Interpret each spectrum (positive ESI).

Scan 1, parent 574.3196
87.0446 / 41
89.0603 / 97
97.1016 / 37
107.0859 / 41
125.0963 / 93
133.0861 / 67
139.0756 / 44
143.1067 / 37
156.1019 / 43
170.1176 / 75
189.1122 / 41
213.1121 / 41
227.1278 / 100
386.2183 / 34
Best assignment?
Low-mass fragments fit 156.1019 C8H14NO2+, 143.1067 C8H15O2+, 125.0963 C8H13O+, 107.0859 C8H11+, 97.1016 C7H13+, 89.0603 C4H9O2+, 87.0446 C4H7O2+. Commonly read as 89.0603 (polyethylene glycol unit), though other structures fit. Tentative formulas, best first: C28H48NO11+ (score 0.18, explains 96%). Elutes at 257 s.

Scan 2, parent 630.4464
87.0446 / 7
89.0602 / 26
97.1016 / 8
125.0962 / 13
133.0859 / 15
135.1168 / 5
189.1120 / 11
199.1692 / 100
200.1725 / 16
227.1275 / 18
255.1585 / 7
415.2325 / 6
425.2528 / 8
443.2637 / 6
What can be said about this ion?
Low-mass fragments fit 125.0962 C8H13O+, 97.1016 C7H13+, 89.0602 C4H9O2+, 87.0446 C4H7O2+. Commonly read as 89.0602 (polyethylene glycol unit), though other structures fit. Elutes at 306 s.

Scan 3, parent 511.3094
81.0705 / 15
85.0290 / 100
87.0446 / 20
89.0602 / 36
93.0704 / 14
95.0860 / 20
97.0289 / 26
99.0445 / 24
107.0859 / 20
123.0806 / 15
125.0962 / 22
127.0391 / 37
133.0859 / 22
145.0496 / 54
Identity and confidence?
C24H47O11+; most likely C24H46O11 as [M+H]+. No structure assigned. (p = 0.86). Elutes at 278 s.
Peak formulas, by exact mass: 145.0496 C6H9O4+; 127.0391 C6H7O3+; 125.0962 C8H13O+; 123.0806 C8H11O+; 107.0859 C8H11+; 99.0445 C5H7O2+; 97.0289 C5H5O2+; 95.0860 C7H11+; 93.0704 C7H9+; 89.0602 C4H9O2+; 87.0446 C4H7O2+; 85.0290 C4H5O2+; 81.0705 C6H9+

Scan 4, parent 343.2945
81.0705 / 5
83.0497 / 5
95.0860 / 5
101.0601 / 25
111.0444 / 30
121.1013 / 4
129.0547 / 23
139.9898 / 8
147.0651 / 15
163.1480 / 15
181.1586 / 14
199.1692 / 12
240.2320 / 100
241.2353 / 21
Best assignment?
Ion formula probably C19H39N2O3+. (p = 0.80). Elutes at 291 s.
Peak formulas, by exact mass: 240.2320 C15H30NO+; 199.1692 C12H23O2+; 181.1586 C12H21O+; 163.1480 C12H19+; 129.0547 C6H9O3+; 121.1013 C9H13+; 111.0444 C6H7O2+; 101.0601 C5H9O2+; 95.0860 C7H11+; 83.0497 C5H7O+; 81.0705 C6H9+

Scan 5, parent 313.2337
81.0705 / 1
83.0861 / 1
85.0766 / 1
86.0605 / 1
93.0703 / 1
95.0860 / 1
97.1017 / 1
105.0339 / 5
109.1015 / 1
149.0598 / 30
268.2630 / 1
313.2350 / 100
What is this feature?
Ion formula probably C16H34NaO4+. Another ion of the same compound would help confirm this. Elutes at 317 s.

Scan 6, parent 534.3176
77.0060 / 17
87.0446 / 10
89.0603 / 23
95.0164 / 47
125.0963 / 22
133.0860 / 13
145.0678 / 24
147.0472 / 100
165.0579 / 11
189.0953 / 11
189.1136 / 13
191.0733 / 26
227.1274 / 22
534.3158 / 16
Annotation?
Low-mass fragments fit 125.0963 C8H13O+, 89.0603 C4H9O2+, 87.0446 C4H7O2+. Commonly read as 89.0603 (polyethylene glycol unit), though other structures fit. Elutes at 251 s.

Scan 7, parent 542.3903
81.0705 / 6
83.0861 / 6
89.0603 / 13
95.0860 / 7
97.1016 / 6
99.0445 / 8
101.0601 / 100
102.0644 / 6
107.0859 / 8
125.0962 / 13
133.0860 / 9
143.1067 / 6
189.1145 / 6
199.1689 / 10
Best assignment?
Ion formula probably C26H56NO10+. The call may need more than this one scan. (p = 0.64). Elutes at 282 s.
Possible structures for C26H52O10 [M+NH4]+ (probability): CCCCCCCCCC(=O)OCCOCCOCCOCCOCCOCCOCCOCCO, p=0.37; none of these, p=0.63
Peak formulas, by exact mass: 199.1689 C12H23O2+; 143.1067 C8H15O2+; 125.0962 C8H13O+; 107.0859 C8H11+; 101.0601 C5H9O2+; 99.0445 C5H7O2+; 97.1016 C7H13+; 95.0860 C7H11+; 89.0603 C4H9O2+; 83.0861 C6H11+; 81.0705 C6H9+

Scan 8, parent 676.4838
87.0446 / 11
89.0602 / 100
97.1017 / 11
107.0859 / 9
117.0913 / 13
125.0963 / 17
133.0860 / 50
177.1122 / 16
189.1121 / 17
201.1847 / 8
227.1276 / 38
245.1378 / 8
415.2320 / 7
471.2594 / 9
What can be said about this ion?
Tentatively CCCCCCCCOCCOCCOCCOCCOCCOCCOCCOCCOCCOCCOCCOCCO or a related isomer (C32H66O13, [M+NH4]+). Likely class: Organooxygen compounds. (p = 0.51). Elutes at 291 s.
Possible structures for C32H66O13 [M+NH4]+ (probability): CCCCCCCCOCCOCCOCCOCCOCCOCCOCCOCCOCCOCCOCCOCCO, p=0.37; none of these, p=0.63
Peak formulas, by exact mass: 245.1378 C12H21O5+; 227.1276 C12H19O4+; 201.1847 C12H25O2+; 189.1121 C9H17O4+; 125.0963 C8H13O+; 117.0913 C6H13O2+; 107.0859 C8H11+; 97.1017 C7H13+; 89.0602 C4H9O2+; 87.0446 C4H7O2+

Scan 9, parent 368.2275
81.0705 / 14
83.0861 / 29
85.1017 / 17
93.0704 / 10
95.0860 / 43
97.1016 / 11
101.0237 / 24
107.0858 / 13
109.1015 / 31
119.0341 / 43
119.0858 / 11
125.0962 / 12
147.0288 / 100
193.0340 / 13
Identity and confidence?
C16H34NO8+; most likely C16H30O8 as [M+NH4]+. No structure assigned. (p = 0.79). Elutes at 266 s.
Peak formulas, by exact mass: 193.0340 C6H9O7+; 147.0288 C5H7O5+; 125.0962 C8H13O+; 119.0858 C9H11+; 119.0341 C4H7O4+; 109.1015 C8H13+; 107.0858 C8H11+; 101.0237 C4H5O3+; 97.1016 C7H13+; 95.0860 C7H11+; 93.0704 C7H9+; 85.1017 C6H13+; 83.0861 C6H11+; 81.0705 C6H9+

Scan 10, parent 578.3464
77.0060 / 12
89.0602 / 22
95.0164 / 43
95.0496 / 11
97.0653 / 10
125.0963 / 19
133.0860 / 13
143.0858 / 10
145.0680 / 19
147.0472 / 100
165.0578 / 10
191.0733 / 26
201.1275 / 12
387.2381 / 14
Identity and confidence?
Low-mass fragments fit 143.0858 C11H11+, 125.0963 C8H13O+, 97.0653 C6H9O+, 95.0496 C6H7O+, 89.0602 C4H9O2+. Commonly read as 89.0602 (polyethylene glycol unit), though other structures fit. Elutes at 251 s.

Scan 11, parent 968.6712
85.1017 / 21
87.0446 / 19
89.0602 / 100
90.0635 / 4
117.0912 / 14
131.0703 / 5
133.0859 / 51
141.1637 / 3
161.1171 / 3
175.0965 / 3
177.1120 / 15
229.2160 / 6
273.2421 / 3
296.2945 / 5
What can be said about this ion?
C46H98NO19+; most likely C46H94O19 as [M+NH4]+. No structure assigned. (p = 0.83). Elutes at 310 s.
Possible structures for C46H94O19 [M+NH4]+ (probability): CCCCCCCCCCOCCOCCOCCOCCOCCOCCOCCOCCOCCOCCOCCOCCOCCOCCOCCOCCOCCOCCO, p=0.30; none of these, p=0.70
Peak formulas, by exact mass: 296.2945 C19H38NO+; 229.2160 C14H29O2+; 131.0703 C6H11O3+; 117.0912 C6H13O2+; 89.0602 C4H9O2+; 87.0446 C4H7O2+; 85.1017 C6H13+

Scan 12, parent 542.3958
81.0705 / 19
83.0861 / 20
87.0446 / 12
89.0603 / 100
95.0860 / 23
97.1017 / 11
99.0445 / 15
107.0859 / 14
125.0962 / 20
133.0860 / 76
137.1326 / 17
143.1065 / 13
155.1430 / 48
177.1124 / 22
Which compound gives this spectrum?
Low-mass fragments fit 155.1430 C10H19O+, 137.1326 C10H17+, 125.0962 C8H13O+, 107.0859 C8H11+, 99.0445 C5H7O2+, 97.1017 C7H13+, 95.0860 C7H11+, 89.0603 C4H9O2+, 87.0446 C4H7O2+, 83.0861 C6H11+, 81.0705 C6H9+. Commonly read as 89.0603 (polyethylene glycol unit), though other structures fit. Elutes at 243 s.

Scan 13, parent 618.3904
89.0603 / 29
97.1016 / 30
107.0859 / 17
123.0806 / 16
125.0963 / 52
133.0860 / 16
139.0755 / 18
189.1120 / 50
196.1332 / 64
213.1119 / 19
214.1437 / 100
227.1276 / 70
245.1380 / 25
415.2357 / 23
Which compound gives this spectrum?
Low-mass fragments fit 125.0963 C8H13O+, 123.0806 C8H11O+, 107.0859 C8H11+, 97.1016 C7H13+, 89.0603 C4H9O2+. Commonly read as 89.0603 (polyethylene glycol unit), though other structures fit. Elutes at 262 s.

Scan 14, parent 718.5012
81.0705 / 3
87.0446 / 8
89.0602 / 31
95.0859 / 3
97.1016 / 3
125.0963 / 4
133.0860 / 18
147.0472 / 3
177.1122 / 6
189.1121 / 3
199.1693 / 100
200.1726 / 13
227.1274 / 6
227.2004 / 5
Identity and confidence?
Tentative formulas, best first: C38H73NO9P+ (score 0.74, explains 87%). If right, neutral C38H72NO9P, [M+H]+. Assuming C38H73NO9P+: main product ions: 227.2004 C14H27O2+, 227.1274 C12H19O4+, 199.1693 C12H23O2+, 125.0963 C8H13O+, 87.0446 C4H7O2+. Elutes at 305 s.

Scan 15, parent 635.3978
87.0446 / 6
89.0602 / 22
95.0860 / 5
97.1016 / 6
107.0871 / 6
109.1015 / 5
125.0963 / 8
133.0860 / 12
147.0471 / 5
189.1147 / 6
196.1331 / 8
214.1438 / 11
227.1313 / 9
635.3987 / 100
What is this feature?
Low-mass fragments fit 125.0963 C8H13O+, 109.1015 C8H13+, 97.1016 C7H13+, 95.0860 C7H11+, 89.0602 C4H9O2+, 87.0446 C4H7O2+. Commonly read as 89.0602 (polyethylene glycol unit), though other structures fit. Elutes at 305 s.

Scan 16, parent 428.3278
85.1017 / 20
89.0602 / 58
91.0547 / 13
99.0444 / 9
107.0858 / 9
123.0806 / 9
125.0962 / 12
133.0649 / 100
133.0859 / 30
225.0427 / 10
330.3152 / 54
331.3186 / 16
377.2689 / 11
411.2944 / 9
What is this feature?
Low-mass fragments fit 125.0962 C8H13O+, 123.0806 C8H11O+, 107.0858 C8H11+, 99.0444 C5H7O2+, 91.0547 C7H7+, 89.0602 C4H9O2+, 85.1017 C6H13+. Commonly read as 89.0602 (polyethylene glycol unit), though other structures fit. Elutes at 245 s.

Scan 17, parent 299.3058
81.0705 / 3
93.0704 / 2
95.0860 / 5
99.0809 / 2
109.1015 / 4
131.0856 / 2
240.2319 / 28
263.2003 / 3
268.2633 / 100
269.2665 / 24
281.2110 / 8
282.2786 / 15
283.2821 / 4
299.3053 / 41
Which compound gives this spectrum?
C18H39N2O+; most likely C18H38N2O as [M+H]+. No structure assigned. (p = 0.99). Elutes at 297 s.
Possible structures for C18H38N2O [M+H]+ (probability): N-[3-(methylamino)propyl]tetradecanamide, CCCCCCCCCCCCCC(=O)NCCCNC, p=0.30; N-(4-aminobutyl)tetradecanamide, CCCCCCCCCCCCCC(=O)NCCCCN, p=0.04; none of these, p=0.66
Peak formulas, by exact mass: 299.3053 C18H39N2O+ (precursor); 282.2786 C18H36NO+; 268.2633 C17H34NO+; 240.2319 C15H30NO+; 95.0860 C7H11+

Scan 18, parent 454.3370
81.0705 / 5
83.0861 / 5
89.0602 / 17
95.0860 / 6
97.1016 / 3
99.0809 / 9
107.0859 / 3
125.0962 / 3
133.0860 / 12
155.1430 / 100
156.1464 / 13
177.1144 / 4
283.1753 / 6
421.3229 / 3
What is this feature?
Ion formula probably C22H48NO8+. Another ion of the same compound would help confirm this. (p = 0.78). Elutes at 249 s.
Peak formulas, by exact mass: 283.1753 C12H27O7+; 155.1430 C10H19O+; 99.0809 C6H11O+; 95.0860 C7H11+; 89.0602 C4H9O2+; 83.0861 C6H11+; 81.0705 C6H9+

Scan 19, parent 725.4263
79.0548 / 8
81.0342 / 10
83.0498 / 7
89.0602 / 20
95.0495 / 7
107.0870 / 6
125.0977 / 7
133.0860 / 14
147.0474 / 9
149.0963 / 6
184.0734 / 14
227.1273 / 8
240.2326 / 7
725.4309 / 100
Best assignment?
Low-mass fragments fit 149.0963 C10H13O+, 95.0495 C6H7O+, 89.0602 C4H9O2+, 83.0498 C5H7O+, 81.0342 C5H5O+, 79.0548 C6H7+. Commonly read as 89.0602 (polyethylene glycol unit), though other structures fit. Elutes at 265 s.

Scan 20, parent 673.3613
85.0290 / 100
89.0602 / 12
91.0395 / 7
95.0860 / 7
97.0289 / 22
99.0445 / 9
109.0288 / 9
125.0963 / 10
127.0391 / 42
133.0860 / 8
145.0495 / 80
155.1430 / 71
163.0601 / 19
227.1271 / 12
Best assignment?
C30H57O16+; most likely C30H56O16 as [M+H]+. No structure assigned. (p = 0.76). Elutes at 262 s.
Peak formulas, by exact mass: 227.1271 C12H19O4+; 163.0601 C6H11O5+; 155.1430 C10H19O+; 145.0495 C6H9O4+; 127.0391 C6H7O3+; 125.0963 C8H13O+; 109.0288 C6H5O2+; 99.0445 C5H7O2+; 97.0289 C5H5O2+; 95.0860 C7H11+; 91.0395 C3H7O3+; 89.0602 C4H9O2+; 85.0290 C4H5O2+

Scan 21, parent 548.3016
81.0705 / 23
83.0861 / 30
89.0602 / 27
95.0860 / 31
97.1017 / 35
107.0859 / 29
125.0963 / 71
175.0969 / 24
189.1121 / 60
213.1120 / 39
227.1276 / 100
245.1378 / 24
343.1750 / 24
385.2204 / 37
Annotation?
Low-mass fragments fit 125.0963 C8H13O+, 107.0859 C8H11+, 97.1017 C7H13+, 95.0860 C7H11+, 89.0602 C4H9O2+, 83.0861 C6H11+, 81.0705 C6H9+. Commonly read as 89.0602 (polyethylene glycol unit), though other structures fit. Elutes at 274 s.

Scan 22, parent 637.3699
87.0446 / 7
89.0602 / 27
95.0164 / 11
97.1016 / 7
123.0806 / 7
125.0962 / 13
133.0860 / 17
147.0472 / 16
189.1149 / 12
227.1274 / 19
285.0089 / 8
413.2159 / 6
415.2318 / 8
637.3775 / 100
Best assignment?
Low-mass fragments fit 125.0962 C8H13O+, 123.0806 C8H11O+, 97.1016 C7H13+, 89.0602 C4H9O2+, 87.0446 C4H7O2+. Commonly read as 89.0602 (polyethylene glycol unit), though other structures fit. Elutes at 261 s.

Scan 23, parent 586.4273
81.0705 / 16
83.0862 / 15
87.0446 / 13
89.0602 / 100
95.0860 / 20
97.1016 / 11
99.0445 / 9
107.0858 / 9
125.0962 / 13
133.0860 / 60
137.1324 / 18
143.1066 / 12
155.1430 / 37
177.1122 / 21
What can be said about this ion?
Low-mass fragments fit 143.1066 C8H15O2+, 137.1324 C10H17+, 125.0962 C8H13O+, 107.0858 C8H11+, 99.0445 C5H7O2+, 97.1016 C7H13+, 95.0860 C7H11+, 89.0602 C4H9O2+, 87.0446 C4H7O2+, 83.0862 C6H11+, 81.0705 C6H9+. Commonly read as 89.0602 (polyethylene glycol unit), though other structures fit. Elutes at 243 s.

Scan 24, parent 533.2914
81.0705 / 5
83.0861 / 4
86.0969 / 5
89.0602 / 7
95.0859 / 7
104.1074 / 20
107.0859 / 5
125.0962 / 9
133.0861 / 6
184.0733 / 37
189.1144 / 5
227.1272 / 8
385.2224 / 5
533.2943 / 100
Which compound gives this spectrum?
Low-mass fragments fit 125.0962 C8H13O+, 107.0859 C8H11+, 104.1074 C5H14NO+, 95.0859 C7H11+, 89.0602 C4H9O2+, 86.0969 C5H12N+, 83.0861 C6H11+, 81.0705 C6H9+. Commonly read as 104.1074 (choline), 89.0602 (polyethylene glycol unit), though other structures fit. Elutes at 266 s.

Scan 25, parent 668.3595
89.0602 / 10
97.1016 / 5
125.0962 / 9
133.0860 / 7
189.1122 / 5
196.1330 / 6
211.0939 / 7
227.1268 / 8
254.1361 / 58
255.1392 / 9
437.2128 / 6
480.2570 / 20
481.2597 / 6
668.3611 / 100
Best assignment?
C32H55NNaO12+; most likely C32H55NO12 as [M+Na]+. No structure assigned. Another ion of the same compound would help confirm this. (p = 0.87). Elutes at 269 s.
Peak formulas, by exact mass: 668.3611 C32H55NNaO12+ (precursor); 480.2570 C23H39NNaO8+; 254.1361 C11H21NNaO4+; 211.0939 C9H16NaO4+; 196.1330 C11H18NO2+; 189.1122 C9H17O4+; 125.0962 C8H13O+; 97.1016 C7H13+; 89.0602 C4H9O2+

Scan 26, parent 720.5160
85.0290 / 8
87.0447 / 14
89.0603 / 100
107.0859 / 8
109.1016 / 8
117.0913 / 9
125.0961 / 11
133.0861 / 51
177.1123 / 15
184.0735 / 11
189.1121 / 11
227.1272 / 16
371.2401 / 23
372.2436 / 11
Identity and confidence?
Low-mass fragments fit 125.0961 C8H13O+, 117.0913 C6H13O2+, 109.1016 C8H13+, 107.0859 C8H11+, 89.0603 C4H9O2+, 87.0447 C4H7O2+, 85.0290 C4H5O2+. Commonly read as 89.0603 (polyethylene glycol unit), though other structures fit. Tentative formulas, best first: C40H70N3O8+ (score 0.22, explains 97%). Elutes at 291 s.

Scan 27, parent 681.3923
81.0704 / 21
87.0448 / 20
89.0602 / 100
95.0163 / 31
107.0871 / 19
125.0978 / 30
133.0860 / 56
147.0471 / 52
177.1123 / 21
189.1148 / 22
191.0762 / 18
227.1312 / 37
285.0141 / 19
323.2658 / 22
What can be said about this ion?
Low-mass fragments fit 89.0602 C4H9O2+, 87.0448 C4H7O2+, 81.0704 C6H9+. Commonly read as 89.0602 (polyethylene glycol unit), though other structures fit. Elutes at 263 s.

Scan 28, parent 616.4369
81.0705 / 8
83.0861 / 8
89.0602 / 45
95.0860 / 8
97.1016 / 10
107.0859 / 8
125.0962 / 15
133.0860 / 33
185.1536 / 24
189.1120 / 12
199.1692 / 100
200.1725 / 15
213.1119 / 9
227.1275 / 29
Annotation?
Low-mass fragments fit 125.0962 C8H13O+, 107.0859 C8H11+, 97.1016 C7H13+, 95.0860 C7H11+, 89.0602 C4H9O2+, 83.0861 C6H11+, 81.0705 C6H9+. Commonly read as 89.0602 (polyethylene glycol unit), though other structures fit. Elutes at 296 s.

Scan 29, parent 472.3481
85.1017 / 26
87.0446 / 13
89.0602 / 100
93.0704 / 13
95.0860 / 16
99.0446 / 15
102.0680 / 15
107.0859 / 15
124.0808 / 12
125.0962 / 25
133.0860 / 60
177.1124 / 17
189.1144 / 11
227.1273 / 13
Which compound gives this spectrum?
C22H50NO9+; most likely C22H46O9 as [M+NH4]+. No structure assigned. (p = 0.80). Elutes at 247 s.
Possible structures for C22H46O9 [M+NH4]+ (probability): CCCCCCOCCOCCOCCOCCOCCOCCOCCOCCO, p=0.18; CCC(C)CCOCCOCCOCCOCCOCCOCCOCCOCCO, p=0.08; none of these, p=0.74
Peak formulas, by exact mass: 227.1273 C12H19O4+; 189.1144 C12H15NO+•; 125.0962 C8H13O+; 107.0859 C8H11+; 99.0446 C5H7O2+; 95.0860 C7H11+; 93.0704 C7H9+; 89.0602 C4H9O2+; 87.0446 C4H7O2+; 85.1017 C6H13+

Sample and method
Source given for the study: environmental samples
Mass spectrometer: Q-Exactive
Preparation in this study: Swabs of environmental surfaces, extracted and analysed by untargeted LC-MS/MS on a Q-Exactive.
Material: environmental swab
Setting: human habitat
Study: MS Human Habitat Group 2
